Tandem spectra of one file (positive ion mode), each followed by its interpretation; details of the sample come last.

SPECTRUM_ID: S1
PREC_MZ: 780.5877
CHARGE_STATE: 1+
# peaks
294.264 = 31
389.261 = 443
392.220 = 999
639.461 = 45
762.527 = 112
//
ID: Tentative composition C45H83NO7P+. This scan alone may not settle the call. Retention time: 1359 s.
Fragment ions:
  392.220 C18H35NO6P+

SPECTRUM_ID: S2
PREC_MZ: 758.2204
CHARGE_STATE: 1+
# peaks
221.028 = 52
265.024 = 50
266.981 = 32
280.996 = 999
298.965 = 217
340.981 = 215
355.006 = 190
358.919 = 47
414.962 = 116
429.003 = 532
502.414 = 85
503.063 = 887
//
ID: Reads as siloxane background ion. This scan alone may not settle the call. Retention time: 1361 s.

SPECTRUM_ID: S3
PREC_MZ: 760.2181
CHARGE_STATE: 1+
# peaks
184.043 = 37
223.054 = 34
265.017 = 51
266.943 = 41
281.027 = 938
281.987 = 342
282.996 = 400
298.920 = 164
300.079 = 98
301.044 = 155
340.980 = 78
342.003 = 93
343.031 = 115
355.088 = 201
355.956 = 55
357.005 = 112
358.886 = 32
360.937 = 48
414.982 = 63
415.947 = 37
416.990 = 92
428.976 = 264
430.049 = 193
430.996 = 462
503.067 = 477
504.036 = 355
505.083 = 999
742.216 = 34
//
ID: Reads as siloxane background ion. This scan alone may not settle the call. Retention time: 1361 s.

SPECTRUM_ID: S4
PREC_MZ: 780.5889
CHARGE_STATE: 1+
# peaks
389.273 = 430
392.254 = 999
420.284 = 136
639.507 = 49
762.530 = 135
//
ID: Tentative composition C45H83NO7P+. This scan alone may not settle the call. Retention time: 1368 s.

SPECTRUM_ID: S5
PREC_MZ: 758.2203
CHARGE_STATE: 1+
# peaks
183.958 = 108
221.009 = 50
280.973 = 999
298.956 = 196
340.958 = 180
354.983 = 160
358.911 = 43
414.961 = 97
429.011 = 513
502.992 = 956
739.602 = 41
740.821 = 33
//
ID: Reads as siloxane background ion. This scan alone may not settle the call. Retention time: 1371 s.

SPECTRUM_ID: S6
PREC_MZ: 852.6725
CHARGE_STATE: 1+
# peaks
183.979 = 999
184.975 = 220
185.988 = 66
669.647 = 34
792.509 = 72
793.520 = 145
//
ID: A weak lead: PC O-42:5, C50H92NO7P, [M+H]+. What was isolated is the M+2 isotope of that ion. Retention time: 1373 s.

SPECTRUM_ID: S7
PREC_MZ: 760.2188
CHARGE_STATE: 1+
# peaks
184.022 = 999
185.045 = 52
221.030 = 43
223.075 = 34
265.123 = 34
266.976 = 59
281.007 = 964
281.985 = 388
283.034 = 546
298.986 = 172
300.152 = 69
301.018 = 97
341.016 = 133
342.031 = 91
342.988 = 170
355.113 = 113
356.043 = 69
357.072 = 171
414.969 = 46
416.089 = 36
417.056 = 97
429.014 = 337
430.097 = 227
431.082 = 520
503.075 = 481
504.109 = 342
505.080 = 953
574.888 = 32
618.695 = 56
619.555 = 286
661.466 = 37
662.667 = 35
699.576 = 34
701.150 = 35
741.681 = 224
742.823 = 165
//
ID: Reads as siloxane background ion. This scan alone may not settle the call. Retention time: 1373 s.

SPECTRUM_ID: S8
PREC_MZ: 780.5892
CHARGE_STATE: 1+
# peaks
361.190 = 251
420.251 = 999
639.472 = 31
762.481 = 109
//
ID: A weak lead: PE 40:3, C45H84NO8P, [M+H-H2O]+. This scan alone may not settle the call. Retention time: 1378 s.
Fragment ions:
  420.251 C20H39NO6P+

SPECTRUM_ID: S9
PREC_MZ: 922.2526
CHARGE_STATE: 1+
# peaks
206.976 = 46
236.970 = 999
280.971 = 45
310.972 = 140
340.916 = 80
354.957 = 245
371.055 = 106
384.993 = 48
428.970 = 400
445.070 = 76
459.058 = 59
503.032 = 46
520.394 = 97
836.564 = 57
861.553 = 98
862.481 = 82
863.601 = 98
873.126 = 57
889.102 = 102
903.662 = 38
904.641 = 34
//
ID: Reads as siloxane background ion. This scan alone may not settle the call. Retention time: 1381 s.

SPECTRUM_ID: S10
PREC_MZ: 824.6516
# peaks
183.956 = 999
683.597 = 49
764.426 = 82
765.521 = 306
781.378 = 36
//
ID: Tentative composition C48H91NO7P+. This scan alone may not settle the call. Retention time: 1383 s.
Fragment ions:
  683.597 C45H79O4+

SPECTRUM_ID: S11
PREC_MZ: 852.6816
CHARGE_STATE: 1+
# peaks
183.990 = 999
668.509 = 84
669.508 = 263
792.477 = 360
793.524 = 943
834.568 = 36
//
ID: Tentative composition C50H95NO7P+. This scan alone may not settle the call. Some main peaks are unassigned, so the spectrum may be mixed. Retention time: 1400 s.

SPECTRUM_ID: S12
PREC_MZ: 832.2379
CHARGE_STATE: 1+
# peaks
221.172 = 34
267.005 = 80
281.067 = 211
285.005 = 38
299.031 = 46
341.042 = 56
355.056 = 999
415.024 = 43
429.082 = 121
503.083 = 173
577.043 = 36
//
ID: Reads as siloxane background ion. This scan alone may not settle the call. Retention time: 1401 s.

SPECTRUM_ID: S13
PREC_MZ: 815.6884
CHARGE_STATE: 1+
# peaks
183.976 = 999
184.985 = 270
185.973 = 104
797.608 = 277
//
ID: Tentative composition C47H94N2O6P+. What was isolated is the M+2 isotope of that ion. Retention time: 1402 s.

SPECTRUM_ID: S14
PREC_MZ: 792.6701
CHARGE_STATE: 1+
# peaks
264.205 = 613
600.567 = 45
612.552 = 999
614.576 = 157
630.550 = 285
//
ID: Tentative composition C48H90NO7+. This scan alone may not settle the call. Retention time: 1408 s.

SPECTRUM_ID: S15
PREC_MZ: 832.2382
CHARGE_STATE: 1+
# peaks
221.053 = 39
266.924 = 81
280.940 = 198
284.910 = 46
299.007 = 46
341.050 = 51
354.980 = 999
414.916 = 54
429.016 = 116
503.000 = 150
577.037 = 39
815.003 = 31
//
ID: Reads as siloxane background ion. This scan alone may not settle the call. Retention time: 1410 s.

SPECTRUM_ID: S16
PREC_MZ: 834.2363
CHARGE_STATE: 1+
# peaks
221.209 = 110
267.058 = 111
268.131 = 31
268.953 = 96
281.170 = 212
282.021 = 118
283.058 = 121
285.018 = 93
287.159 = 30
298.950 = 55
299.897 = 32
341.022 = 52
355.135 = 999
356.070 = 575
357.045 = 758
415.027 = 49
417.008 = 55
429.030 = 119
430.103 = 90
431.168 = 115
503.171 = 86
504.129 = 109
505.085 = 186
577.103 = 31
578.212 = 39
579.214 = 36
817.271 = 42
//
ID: Reads as siloxane background ion. This scan alone may not settle the call. Retention time: 1410 s.

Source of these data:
Species: Homo sapiens
Instrument: LTQ Velos ETD
Material: blood plasma
Clinical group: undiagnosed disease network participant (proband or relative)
Method: LC-MS/MS lipidomics positive mode
Study: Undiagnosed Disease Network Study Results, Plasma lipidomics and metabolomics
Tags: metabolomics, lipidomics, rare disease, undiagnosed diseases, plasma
